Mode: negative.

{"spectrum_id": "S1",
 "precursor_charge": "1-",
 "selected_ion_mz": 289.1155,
 "peaks": [[276.9613, 4], [271.6988, 3], [250.7522, 3], [243.1100, 46, "C9H15N4O4-"], [221.1901, 15], [221.1766, 10], [215.1146, 100, "C8H15N4O3-"], [187.1193, 22, "C7H15N4O2-"], [174.9557, 16], [158.9776, 7], [130.9825, 4], [115.9196, 7], [115.0503, 29, "C4H7N2O2-"], [113.0348, 6, "C4H5N2O2-"], [100.9324, 4], [87.0553, 5, "C3H7N2O-"], [74.9631, 4], [74.8907, 4], [66.0801, 4], [66.0605, 4], [65.9216, 4]]}
Result: Best ion formula, uncertain: C10H17N4O6-. Estimated probability 0.72. RT = 17.0 min Collision energy 30.

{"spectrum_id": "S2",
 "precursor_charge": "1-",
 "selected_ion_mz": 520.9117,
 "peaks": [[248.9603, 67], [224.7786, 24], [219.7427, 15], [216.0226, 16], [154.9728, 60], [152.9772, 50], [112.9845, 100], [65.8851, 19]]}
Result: Reads as inorganic or metal-containing ion. Estimated probability 0.80. RT = 17.0 min Collision energy 30.

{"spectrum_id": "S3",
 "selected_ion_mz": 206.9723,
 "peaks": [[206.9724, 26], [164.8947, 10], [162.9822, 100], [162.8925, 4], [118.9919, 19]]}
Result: Reads as inorganic or metal-containing ion. Estimated probability 0.80. RT = 17.0 min Collision energy 30.

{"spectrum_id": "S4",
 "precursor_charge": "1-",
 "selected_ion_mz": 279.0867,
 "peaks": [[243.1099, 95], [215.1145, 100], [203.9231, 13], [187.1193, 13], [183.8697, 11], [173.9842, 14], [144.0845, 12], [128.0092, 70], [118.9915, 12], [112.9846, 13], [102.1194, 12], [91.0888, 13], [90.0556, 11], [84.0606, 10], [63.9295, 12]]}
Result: Losses from the precursor: HCl to 243.1099. Formula: undetermined. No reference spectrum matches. RT = 17.0 min Collision energy 30.

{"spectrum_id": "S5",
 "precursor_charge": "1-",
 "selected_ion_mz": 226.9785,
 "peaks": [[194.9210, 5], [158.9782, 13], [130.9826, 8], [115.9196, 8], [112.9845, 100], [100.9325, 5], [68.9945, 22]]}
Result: Reads as inorganic or metal-containing ion. Estimated probability 0.80. RT = 17.1 min Collision energy 30.

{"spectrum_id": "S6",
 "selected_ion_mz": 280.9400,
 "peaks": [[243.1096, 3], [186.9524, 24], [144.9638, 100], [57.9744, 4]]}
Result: Reads as inorganic or metal-containing ion. Estimated probability 0.80. The spectrum may be mixed. RT = 17.1 min Collision energy 30.

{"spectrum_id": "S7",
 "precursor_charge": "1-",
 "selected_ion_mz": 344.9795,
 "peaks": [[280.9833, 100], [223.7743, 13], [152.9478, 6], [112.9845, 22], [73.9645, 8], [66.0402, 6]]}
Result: Reads as inorganic or metal-containing ion. Estimated probability 0.65. RT = 17.1 min Collision energy 30.

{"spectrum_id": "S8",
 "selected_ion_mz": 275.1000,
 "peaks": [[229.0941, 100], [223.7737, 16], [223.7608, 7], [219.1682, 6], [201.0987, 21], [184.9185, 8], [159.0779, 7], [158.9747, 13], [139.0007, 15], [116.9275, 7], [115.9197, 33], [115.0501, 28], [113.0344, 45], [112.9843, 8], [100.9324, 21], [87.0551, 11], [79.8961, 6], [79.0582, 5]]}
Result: Best ion formula, uncertain: C9H15N4O6-. RT = 17.1 min Collision energy 30.

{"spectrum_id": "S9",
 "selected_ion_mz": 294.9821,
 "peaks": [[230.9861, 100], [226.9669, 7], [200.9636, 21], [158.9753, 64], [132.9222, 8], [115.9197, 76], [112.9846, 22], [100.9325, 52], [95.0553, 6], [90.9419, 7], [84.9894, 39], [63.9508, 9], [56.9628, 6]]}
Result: Reads as inorganic or metal-containing ion. Estimated probability 0.80. The spectrum may be mixed. RT = 17.1 min Collision energy 30.

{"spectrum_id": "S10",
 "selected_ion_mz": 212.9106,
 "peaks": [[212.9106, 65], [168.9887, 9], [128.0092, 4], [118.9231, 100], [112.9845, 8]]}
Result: Reads as inorganic or metal-containing ion. Estimated probability 0.80. RT = 17.1 min Collision energy 30.

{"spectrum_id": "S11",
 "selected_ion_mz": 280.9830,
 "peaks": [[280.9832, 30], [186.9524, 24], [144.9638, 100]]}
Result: Reads as inorganic or metal-containing ion. Estimated probability 0.80. The spectrum may be mixed. RT = 17.1 min Collision energy 30.

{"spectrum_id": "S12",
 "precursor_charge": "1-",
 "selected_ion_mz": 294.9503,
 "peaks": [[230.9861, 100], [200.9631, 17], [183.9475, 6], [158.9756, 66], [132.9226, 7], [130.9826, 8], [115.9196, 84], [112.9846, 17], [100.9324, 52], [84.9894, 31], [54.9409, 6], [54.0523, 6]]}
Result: Reads as inorganic or metal-containing ion. Estimated probability 0.80. RT = 17.1 min Collision energy 30.

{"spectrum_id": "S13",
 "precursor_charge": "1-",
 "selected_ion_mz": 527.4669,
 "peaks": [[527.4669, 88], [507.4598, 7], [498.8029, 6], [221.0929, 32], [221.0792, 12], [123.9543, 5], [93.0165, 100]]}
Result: The ion is C32H63O5-. Another ion of the same compound would help confirm this. Much of the strong signal is not assigned to this ion. RT = 17.1 min Collision energy 30.

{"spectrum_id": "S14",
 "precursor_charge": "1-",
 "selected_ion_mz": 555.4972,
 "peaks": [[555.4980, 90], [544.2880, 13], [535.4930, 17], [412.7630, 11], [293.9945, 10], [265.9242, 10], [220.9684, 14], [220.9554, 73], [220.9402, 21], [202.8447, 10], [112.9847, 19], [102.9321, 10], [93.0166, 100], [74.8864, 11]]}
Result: Best ion formula, uncertain: C34H67O5-. Another ion of the same compound would help confirm this. Much of the strong signal is not assigned to this ion. RT = 17.1 min Collision energy 30.

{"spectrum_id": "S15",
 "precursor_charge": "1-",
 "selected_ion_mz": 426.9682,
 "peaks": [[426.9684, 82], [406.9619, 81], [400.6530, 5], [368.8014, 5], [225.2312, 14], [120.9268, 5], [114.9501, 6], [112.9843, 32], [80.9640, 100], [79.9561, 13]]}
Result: Reads as inorganic or metal-containing ion. Estimated probability 0.80. RT = 17.1 min Collision energy 30.

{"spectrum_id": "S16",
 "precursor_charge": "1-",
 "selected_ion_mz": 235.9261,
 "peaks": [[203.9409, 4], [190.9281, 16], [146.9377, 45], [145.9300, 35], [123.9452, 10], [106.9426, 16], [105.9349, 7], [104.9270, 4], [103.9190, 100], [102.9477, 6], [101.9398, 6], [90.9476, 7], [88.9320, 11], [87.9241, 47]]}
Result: Reads as inorganic or metal-containing ion. Estimated probability 0.80. RT = 17.1 min Collision energy 30.

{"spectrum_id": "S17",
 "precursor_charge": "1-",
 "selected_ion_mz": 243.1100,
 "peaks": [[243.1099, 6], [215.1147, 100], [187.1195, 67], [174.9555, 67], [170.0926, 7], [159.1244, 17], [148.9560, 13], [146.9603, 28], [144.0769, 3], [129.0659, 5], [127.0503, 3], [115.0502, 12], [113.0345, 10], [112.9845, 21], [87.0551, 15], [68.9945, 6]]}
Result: Likely magnesium adduct ion: MgC11H15N4O-. Estimated probability 0.50. RT = 17.1 min Collision energy 30.

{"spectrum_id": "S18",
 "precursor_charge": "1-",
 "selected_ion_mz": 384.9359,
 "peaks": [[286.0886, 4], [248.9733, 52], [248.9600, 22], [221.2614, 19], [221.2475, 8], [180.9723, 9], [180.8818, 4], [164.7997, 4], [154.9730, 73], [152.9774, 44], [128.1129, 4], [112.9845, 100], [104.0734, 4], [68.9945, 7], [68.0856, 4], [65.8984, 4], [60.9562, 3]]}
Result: Reads as inorganic or metal-containing ion. Estimated probability 0.80. RT = 17.1 min Collision energy 30.

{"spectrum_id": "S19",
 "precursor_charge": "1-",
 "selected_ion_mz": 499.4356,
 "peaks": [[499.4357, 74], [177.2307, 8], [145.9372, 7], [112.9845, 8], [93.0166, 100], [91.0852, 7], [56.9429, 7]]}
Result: The ion is C30H59O5-. Another ion of the same compound would help confirm this. Much of the strong signal is not assigned to this ion. RT = 17.1 min Collision energy 30.

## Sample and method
Acquired on: Thermo Q Exactive HF-X Orbitrap
Preparation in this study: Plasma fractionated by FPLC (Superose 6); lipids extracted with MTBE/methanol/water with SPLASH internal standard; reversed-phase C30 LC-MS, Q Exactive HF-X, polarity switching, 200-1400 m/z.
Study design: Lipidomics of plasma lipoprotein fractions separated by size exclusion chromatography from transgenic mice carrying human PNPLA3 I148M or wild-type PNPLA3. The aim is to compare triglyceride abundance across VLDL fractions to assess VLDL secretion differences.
Sample: run type: pooled QC; method: reversed phase C30, polarity switching; material: Blood (plasma); sec fraction: QC Pool
Study: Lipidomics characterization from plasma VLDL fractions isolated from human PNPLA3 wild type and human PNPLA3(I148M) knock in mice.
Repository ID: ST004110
